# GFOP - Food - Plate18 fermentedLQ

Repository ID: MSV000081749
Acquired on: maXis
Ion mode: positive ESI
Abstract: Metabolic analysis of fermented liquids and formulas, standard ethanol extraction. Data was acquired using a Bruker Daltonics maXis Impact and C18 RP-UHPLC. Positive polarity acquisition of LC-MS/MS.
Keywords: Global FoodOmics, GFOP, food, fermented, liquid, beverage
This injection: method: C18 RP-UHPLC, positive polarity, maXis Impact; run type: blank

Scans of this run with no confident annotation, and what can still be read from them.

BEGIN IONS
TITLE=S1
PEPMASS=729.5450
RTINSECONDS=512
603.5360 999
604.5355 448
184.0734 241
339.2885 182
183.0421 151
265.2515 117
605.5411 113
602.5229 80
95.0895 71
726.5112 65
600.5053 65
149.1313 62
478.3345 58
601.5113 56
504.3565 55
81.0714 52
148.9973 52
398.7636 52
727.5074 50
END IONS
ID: Ion C41H78O8P+, likely [M+H]+ of C41H77O8P; structure open. (p = 0.91).
Annotated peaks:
603.5360: C39H71O4+ loss of C2H7O4P
339.2885: C21H39O3+
265.2515: C18H33O+
184.0734: C9H12O4+•
183.0421: C5H12O5P+
Structure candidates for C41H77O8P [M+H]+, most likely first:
30% CCCCCCCCC=CCCCCCCCC(=O)OCC(COP(=O)(O)OCC)OC(=O)CCCCCCCC=CCCCCCCCC
7% CCCCCCCCC=CCCCCCCCC(=O)OCC(COP(=O)(OC)OC)OC(=O)CCCCCCCC=CCCCCCCCC
5% CCCCCCCC=CCCCCCCCC(=O)OCC(COP(=O)(O)OCC)OC(=O)CCCCCCCC=CCCCCCCCCC
58% something else

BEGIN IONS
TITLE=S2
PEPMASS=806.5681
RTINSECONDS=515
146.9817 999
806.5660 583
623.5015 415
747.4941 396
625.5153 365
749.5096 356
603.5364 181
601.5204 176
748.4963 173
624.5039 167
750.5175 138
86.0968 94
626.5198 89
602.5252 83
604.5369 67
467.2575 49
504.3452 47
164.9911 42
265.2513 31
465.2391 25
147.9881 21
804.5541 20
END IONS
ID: Best ion formula, uncertain: C44H82NNaO8P+. Likely class: Glycerophospholipids. (p = 0.74).
Annotated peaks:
806.5660: C44H82NNaO8P+ precursor
749.5096: C41H75NaO8P+ loss of C3H7N
747.4941: C41H73NaO8P+ loss of C3H9N
467.2575: C25H40O6P+
146.9817: C2H5NaO4P+
86.0968: C5H12N+

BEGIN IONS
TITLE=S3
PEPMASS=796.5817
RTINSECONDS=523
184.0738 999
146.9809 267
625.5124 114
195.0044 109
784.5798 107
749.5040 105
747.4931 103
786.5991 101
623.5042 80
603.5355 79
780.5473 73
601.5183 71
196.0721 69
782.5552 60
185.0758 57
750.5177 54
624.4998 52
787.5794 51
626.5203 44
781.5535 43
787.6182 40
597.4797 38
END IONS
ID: Best ion formula, uncertain: C45H83NO8P+.
Annotated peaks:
624.4998: C33H71NO7P+ loss of C12H12O
603.5355: C39H71O4+ loss of C6H12NO4P
601.5183: C39H69O4+ loss of C6H14NO4P
196.0721: C6H15NO4P+
195.0044: C5H8O6P+
184.0738: C5H15NO4P+

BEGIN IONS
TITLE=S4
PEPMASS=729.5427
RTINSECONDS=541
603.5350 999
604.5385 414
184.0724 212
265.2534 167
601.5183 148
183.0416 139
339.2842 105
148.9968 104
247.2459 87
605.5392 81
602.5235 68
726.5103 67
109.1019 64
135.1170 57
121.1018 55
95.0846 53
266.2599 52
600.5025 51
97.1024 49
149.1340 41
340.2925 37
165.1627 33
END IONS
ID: Ion C41H78O8P+, likely [M+H]+ of C41H77O8P; structure open. (p = 0.93).
Annotated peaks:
603.5350: C39H71O4+ loss of C2H7O4P
601.5183: C39H69O4+ loss of C2H9O4P
265.2534: C18H33O+
184.0724: C9H12O4+•
183.0416: C5H12O5P+
135.1170: C10H15+
121.1018: C9H13+
109.1019: C8H13+
95.0846: C7H11+
Structure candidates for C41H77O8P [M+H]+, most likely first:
30% CCCCCCCCC=CCCCCCCCC(=O)OCC(COP(=O)(O)OCC)OC(=O)CCCCCCCC=CCCCCCCCC
7% CCCCCCCCC=CCCCCCCCC(=O)OCC(COP(=O)(OC)OC)OC(=O)CCCCCCCC=CCCCCCCCC
5% CCCCCCCC=CCCCCCCCC(=O)OCC(COP(=O)(O)OCC)OC(=O)CCCCCCCC=CCCCCCCCCC
58% something else

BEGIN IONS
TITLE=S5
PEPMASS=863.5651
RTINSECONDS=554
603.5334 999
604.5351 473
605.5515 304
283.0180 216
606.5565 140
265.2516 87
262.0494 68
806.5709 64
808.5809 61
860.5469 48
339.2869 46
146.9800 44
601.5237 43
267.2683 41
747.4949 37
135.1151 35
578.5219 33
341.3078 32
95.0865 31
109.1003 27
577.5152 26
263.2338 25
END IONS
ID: Ion C45H84O13P+, likely [M+H]+ of C45H83O13P; structure open. (p = 0.80).
Annotated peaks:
605.5515: C39H73O4+
603.5334: C39H71O4+
267.2683: C18H35O+
265.2516: C18H33O+

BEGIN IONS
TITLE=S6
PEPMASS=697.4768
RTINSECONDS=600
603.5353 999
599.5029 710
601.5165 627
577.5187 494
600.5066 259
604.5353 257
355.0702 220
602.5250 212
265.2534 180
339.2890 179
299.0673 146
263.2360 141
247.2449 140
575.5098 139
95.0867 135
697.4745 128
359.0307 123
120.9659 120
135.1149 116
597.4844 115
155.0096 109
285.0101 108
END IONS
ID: Best ion formula, uncertain: C37H71NaO8P+. (p = 0.59).
Annotated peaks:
697.4745: C37H71NaO8P+ precursor
601.5165: C37H70NaO4+ loss of HO4P
599.5029: C37H68NaO4+ loss of H3PO4
577.5187: C35H70NaO4+ loss of C2HO4P
265.2534: C18H33O+

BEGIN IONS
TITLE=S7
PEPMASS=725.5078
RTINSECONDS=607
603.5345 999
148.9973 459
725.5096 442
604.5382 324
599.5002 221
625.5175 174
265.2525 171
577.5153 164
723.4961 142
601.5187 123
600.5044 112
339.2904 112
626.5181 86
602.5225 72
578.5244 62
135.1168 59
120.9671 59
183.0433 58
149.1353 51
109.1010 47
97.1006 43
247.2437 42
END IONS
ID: Best ion formula, uncertain: C41H74O8P+. This ion alone may not settle the call. (p = 0.63).
Annotated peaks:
725.5096: C41H74O8P+ precursor
625.5175: C41H69O4+ loss of H5O4P
603.5345: C39H71O4+ loss of C2H3O4P
601.5187: C39H69O4+ loss of C2H5O4P
599.5002: C39H67O4+ loss of C2H7O4P
577.5153: C37H69O4+ loss of C4H5O4P
339.2904: C21H39O3+
265.2525: C18H33O+
247.2437: C18H31+
183.0433: C12H7O2+
135.1168: C10H15+
109.1010: C8H13+
97.1006: C7H13+

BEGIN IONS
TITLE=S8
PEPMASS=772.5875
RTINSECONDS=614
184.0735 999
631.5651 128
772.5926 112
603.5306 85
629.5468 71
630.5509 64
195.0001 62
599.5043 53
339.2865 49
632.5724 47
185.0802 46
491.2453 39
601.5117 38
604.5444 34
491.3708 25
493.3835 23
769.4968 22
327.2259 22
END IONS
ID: Best ion formula, uncertain: C43H83NO8P+. (p = 0.67).
Annotated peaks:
772.5926: C43H83NO8P+ precursor
632.5724: C37H79NO4P+ loss of C6H4O4
631.5651: C41H75O4+ loss of C2H8NO4P
629.5468: C41H73O4+ loss of C2H10NO4P
603.5306: C39H71O4+ loss of C4H12NO4P
185.0802: C9H13O4+
184.0735: C5H15NO4P+
